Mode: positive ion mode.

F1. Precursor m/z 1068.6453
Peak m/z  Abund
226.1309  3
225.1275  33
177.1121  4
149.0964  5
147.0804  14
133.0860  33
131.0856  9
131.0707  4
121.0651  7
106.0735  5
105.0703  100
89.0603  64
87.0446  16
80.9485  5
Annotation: By mass alone: 133.0860 C6H13O3+, 131.0856 C10H11+, 121.0651 C8H9O+, 105.0703 C8H9+, 89.0603 C4H9O2+, 87.0446 C4H7O2+. No confident formula. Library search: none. Elutes at 1.7 min.

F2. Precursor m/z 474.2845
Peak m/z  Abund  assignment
398.8032  11
380.7906  15
236.1495  13  C10H22NO5+
220.9348  12
149.0960  11  C10H13O+
135.0806  27  C9H11O+
133.1014  60  C10H13+
119.0858  100  C9H11+
90.9772  11
89.0602  10
82.9455  17
80.9485  41
60.0816  18
59.0612  25
Annotation: Best ion formula, uncertain: C27H40NO6+. Elutes at 1.7 min.

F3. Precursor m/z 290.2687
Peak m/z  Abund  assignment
290.2689  100  precursor
272.2581  3
250.9155  3
243.2513  6
242.2478  44  C15H32NO+ (loss of CH4O2)
122.0814  15  C4H12NO3+
118.0865  4  C5H12NO2+
90.9772  9
88.0762  3  C4H10NO+
86.0606  2  C4H8NO+
74.0608  7  C3H8NO+
58.0660  3  C3H8N+
57.0705  2
56.0503  3  C3H6N+
Annotation: Likely formula C16H35NO3 ([M+H]+, ion C16H36NO3+). Class: Organonitrogen compounds. Elutes at 1.7 min.
Candidates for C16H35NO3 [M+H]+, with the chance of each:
  N,N-bis(2-hydroxyethyl)dodecan-1-amine oxide, CCCCCCCCCCCC[N+]([O-])(CCO)CCO (49%)
  not listed (51%)

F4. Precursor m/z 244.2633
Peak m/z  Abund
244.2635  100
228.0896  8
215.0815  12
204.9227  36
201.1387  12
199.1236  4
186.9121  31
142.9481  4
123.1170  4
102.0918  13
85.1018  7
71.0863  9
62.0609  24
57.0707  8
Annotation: Best ion formula, uncertain: C15H34NO+. Elutes at 1.7 min.

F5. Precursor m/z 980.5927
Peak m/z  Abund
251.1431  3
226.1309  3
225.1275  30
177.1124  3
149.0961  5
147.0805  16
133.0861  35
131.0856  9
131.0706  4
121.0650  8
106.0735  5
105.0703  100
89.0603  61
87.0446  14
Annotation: By mass alone: 149.0961 C10H13O+, 133.0861 C6H13O3+, 131.0856 C10H11+, 121.0650 C8H9O+, 105.0703 C8H9+, 89.0603 C4H9O2+, 87.0446 C4H7O2+. No confident formula. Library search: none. Elutes at 1.8 min.

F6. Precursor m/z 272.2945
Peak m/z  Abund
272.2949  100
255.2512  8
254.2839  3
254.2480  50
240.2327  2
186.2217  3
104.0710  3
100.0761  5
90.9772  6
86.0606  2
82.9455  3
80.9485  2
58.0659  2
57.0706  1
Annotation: Best ion formula, uncertain: C17H38NO+. The call may need more than this one scan. Elutes at 1.8 min.

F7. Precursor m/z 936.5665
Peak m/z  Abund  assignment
251.1431  3
226.1306  4
225.1274  30  C16H17O+
177.1123  4  C8H17O4+
149.0964  5  C10H13O+
147.0804  17  C10H11O+
133.0860  36  C6H13O3+
131.0856  9  C10H11+
131.0708  3
121.0650  9  C8H9O+
106.0735  6
105.0702  100  C8H9+
89.0602  69  C4H9O2+
87.0446  15  C4H7O2+
Annotation: Best ion formula, uncertain: C50H82NO15+. Elutes at 1.8 min.

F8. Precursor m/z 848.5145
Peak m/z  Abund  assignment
226.1315  3
225.1274  28  C16H17O+
177.1122  5
149.0962  7  C10H13O+
147.0805  25  C10H11O+
133.0860  40
131.0857  9  C10H11+
131.0708  3
121.0650  13  C8H9O+
107.0706  4
106.0735  6
105.0703  100  C8H9+
89.0603  73
87.0447  11  C4H7O2+
Annotation: Best ion formula, uncertain: C46H74NO13+. Elutes at 1.8 min.

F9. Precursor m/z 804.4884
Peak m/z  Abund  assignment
226.1306  3
225.1275  27  C16H17O+
223.1117  3
177.1125  5
149.0963  9  C10H13O+
147.0805  30  C10H11O+
133.0860  41
131.0856  11  C10H11+
121.0650  16  C8H9O+
107.0706  4
106.0736  5
105.0703  100  C8H9+
89.0603  77
87.0446  12  C4H7O2+
Annotation: Likely formula C44H66O12 ([M+NH4]+, ion C44H70NO12+). Elutes at 1.8 min.

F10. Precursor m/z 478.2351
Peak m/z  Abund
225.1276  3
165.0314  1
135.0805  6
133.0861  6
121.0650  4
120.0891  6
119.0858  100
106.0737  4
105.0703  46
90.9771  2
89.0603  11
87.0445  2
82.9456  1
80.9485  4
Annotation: Tentative formulas, best first: C24H33FN3O6+ (87% of fragment height). If right, neutral C24H32FN3O6, [M+H]+. Assuming C24H33FN3O6+: fragments: 135.0805 C9H11O+, 119.0858 C9H11+, 105.0703 C8H9+. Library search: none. Elutes at 1.8 min.

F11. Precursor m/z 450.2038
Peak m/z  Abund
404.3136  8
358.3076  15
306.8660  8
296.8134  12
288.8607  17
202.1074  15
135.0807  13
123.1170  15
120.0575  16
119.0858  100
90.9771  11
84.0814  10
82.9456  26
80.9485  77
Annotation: By mass alone: 135.0807 C9H11O+, 119.0858 C9H11+, 84.0814 C5H10N+. No confident formula. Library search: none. Elutes at 1.8 min.

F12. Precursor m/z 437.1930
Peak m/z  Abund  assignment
437.1935  100  precursor
405.1685  3  C23H26NaO5+ (loss of CH4O)
403.3216  1
385.3081  3
340.8441  2
328.8646  3
303.1203  4  C15H20NaO5+
149.0232  2
121.0924  3
120.0891  44
119.0858  70  C9H11+
89.0603  3
82.9455  2
80.9485  7
Annotation: [M+Na]+ of C24H30O6; a weak lead is Dimethyldibenzylidene sorbitol, Cc1ccc(C2OC3COC(c4ccc(C)c(C)c4)OC3C(C(O)CO)O2)cc1C or something close to it. Elutes at 1.8 min.
Candidates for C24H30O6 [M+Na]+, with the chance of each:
  Dimethyldibenzylidene sorbitol, Cc1ccc(C2OC3COC(c4ccc(C)c(C)c4)OC3C(C(O)CO)O2)cc1C (25%)
  CCc1ccc(C2OC3COC(c4ccc(CC)cc4)OC3C(C(O)CO)O2)cc1 (4%)
  not listed (71%)

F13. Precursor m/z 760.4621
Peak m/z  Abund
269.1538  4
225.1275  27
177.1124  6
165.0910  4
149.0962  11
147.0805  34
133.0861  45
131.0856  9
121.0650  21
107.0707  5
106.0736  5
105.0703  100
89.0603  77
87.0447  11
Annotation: By mass alone: 149.0962 C10H13O+, 133.0861 C6H13O3+, 131.0856 C10H11+, 121.0650 C8H9O+, 105.0703 C8H9+, 89.0603 C4H9O2+, 87.0447 C4H7O2+. No confident formula. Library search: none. Elutes at 1.8 min.

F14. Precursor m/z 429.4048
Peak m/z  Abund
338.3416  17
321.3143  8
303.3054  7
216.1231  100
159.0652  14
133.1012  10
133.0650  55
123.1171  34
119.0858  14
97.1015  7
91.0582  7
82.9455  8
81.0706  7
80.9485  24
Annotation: Neutral losses: C3H9NO2 to 338.3416. By mass alone: 133.1012 C10H13+, 119.0858 C9H11+, 97.1015 C7H13+, 81.0706 C6H9+. No confident formula. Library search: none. Elutes at 1.8 min.

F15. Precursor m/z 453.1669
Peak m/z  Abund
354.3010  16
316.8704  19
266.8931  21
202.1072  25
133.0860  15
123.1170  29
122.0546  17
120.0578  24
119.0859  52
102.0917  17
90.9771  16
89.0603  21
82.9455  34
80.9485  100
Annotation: By mass alone: 133.0860 C6H13O3+, 119.0859 C9H11+, 102.0917 C5H12NO+, 89.0603 C4H9O2+. No confident formula. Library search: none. Elutes at 1.8 min.

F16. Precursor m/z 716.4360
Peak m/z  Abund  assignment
225.1275  24  C16H17O+
177.1124  5
165.0913  5  C10H13O2+
149.0962  9  C10H13O+
147.0805  32  C10H11O+
133.0861  47
131.0857  8  C10H11+
121.0651  24  C8H9O+
106.0736  5
105.0703  100  C8H9+
89.0603  77
87.0447  10  C4H7O2+
80.9485  4
69.0343  7  C4H5O+
Annotation: Best ion formula, uncertain: C40H62NO10+. Elutes at 1.9 min.

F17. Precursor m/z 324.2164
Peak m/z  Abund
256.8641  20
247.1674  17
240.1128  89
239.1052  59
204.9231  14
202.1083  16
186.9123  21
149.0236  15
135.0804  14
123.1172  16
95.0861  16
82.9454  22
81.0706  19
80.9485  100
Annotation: By mass alone: 135.0804 C9H11O+, 95.0861 C7H11+, 81.0706 C6H9+. No confident formula. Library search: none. Elutes at 1.9 min.

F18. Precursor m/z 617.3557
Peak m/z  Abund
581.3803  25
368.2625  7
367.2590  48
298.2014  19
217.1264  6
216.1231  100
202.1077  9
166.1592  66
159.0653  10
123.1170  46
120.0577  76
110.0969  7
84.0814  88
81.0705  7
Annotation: Neutral losses: HCl to 581.3803. By mass alone: 166.1592 C11H20N+, 110.0969 C7H12N+, 84.0814 C5H10N+, 81.0705 C6H9+. No confident formula. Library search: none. Elutes at 1.9 min.

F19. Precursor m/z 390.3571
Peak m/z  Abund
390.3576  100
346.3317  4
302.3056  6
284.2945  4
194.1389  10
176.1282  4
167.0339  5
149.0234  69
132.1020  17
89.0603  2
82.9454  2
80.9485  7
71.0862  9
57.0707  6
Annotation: Likely formula C22H48NO4 ([M]+, ion C22H48NO4+). Elutes at 1.9 min.

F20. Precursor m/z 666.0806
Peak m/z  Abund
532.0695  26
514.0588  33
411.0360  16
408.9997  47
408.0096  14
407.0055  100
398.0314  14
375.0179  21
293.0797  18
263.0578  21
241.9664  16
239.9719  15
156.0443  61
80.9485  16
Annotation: No confident formula. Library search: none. Elutes at 1.9 min.

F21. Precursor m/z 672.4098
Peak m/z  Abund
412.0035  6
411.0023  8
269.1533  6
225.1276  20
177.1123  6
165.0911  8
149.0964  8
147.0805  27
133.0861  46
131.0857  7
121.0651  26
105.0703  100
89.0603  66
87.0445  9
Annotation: Tentative formulas, best first: C38H58NO9+ (79% of fragment height). If right, neutral C38H57NO9, [M+H]+. Assuming C38H58NO9+: fragment formulas: 225.1276 C16H17O+, 165.0911 C10H13O2+, 149.0964 C10H13O+, 147.0805 C10H11O+, 131.0857 C10H11+, 121.0651 C8H9O+, 105.0703 C8H9+, 87.0445 C4H7O2+. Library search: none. Elutes at 1.9 min.

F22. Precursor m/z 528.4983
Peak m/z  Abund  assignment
424.7826  14
147.0654  33  C6H11O4+
129.0550  32  C6H9O3+
119.0859  23  C9H11+
102.0919  18
101.0602  18  C5H9O2+
98.1038  17
90.9772  25
89.0604  19
85.1018  41  C6H13+
82.9456  22
80.9485  100
71.0863  40  C5H11+
57.0707  21  C4H9+
Annotation: Best ion formula, uncertain: C32H66NO4+. This ion alone may not settle the call. Elutes at 1.9 min.

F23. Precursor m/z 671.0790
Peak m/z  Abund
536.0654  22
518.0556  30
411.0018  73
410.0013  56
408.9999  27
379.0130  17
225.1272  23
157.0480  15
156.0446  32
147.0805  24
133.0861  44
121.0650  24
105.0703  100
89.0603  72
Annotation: By mass alone: 133.0861 C6H13O3+, 121.0650 C8H9O+, 105.0703 C8H9+, 89.0603 C4H9O2+. No confident formula. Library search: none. Elutes at 1.9 min.

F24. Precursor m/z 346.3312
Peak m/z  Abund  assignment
346.3315  100  precursor
318.8646  2
303.3093  1
302.3050  5
300.8537  3
284.2943  1
164.9182  1
150.1125  20  C6H16NO3+
132.1020  12  C6H14NO2+
114.0917  1  C6H12NO+
102.0917  2  C5H12NO+
88.0762  2  C4H10NO+
80.9485  4
71.0862  1  C5H11+
Annotation: Likely formula C20H44NO3 ([M]+, ion C20H44NO3+). Class: Organonitrogen compounds. Elutes at 1.9 min.
Candidates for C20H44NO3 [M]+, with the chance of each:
  tris(2-hydroxyethyl)-tetradecylazanium, CCCCCCCCCCCCCC[N+](CCO)(CCO)CCO (50%)
  not listed (50%)

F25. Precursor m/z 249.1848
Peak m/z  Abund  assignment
249.1847  4  precursor
238.8981  8
191.0703  6
176.1197  7
164.9312  4
162.0996  11
161.0962  100  C11H13O+ (loss of C5H12O)
160.1248  7
150.0676  26  C9H10O2+•
133.1012  4
133.0651  4  C9H9O+
106.0866  7
98.9846  3
79.0549  3
Annotation: Likely formula C16H24O2 ([M+H]+, ion C16H25O2+). Elutes at 1.9 min.

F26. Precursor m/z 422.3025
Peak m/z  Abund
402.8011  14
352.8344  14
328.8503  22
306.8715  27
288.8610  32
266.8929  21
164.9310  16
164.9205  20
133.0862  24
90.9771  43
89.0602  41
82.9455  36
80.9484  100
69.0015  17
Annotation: Best ion formula, uncertain: C23H45KNO3+. This ion alone may not settle the call. Some main peaks are unassigned, so the spectrum may be mixed. Elutes at 1.9 min.

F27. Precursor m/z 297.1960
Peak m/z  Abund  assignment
297.1949  7  precursor
274.9005  4
256.8643  23
214.1059  12
213.1023  100  C13H13N2O+ (loss of C6H12)
185.1075  4
123.1173  4
109.1016  3
95.0862  4
92.0500  7  C6H6N+
90.9772  4
85.1019  3
84.0815  3
80.9484  7
Annotation: Likely formula C19H24N2O ([M+H]+, ion C19H25N2O+). Elutes at 1.9 min.

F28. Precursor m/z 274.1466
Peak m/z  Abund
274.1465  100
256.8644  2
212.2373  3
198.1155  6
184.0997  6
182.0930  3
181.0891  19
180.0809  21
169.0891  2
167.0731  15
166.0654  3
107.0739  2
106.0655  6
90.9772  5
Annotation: No confident formula. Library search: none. Elutes at 1.9 min.

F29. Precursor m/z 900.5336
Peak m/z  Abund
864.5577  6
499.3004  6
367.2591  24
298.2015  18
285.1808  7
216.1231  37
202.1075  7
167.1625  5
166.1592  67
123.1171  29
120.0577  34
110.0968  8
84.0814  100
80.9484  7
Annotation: By mass alone: 166.1592 C11H20N+, 110.0968 C7H12N+, 84.0814 C5H10N+. No confident formula. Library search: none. Elutes at 1.9 min.

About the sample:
Organism or sample type: Mus musculus
Instrument: Q Exactive Plus
Material: cells
Strain: Neuro-2a
Treatment: untreated control
Dose: 0
Data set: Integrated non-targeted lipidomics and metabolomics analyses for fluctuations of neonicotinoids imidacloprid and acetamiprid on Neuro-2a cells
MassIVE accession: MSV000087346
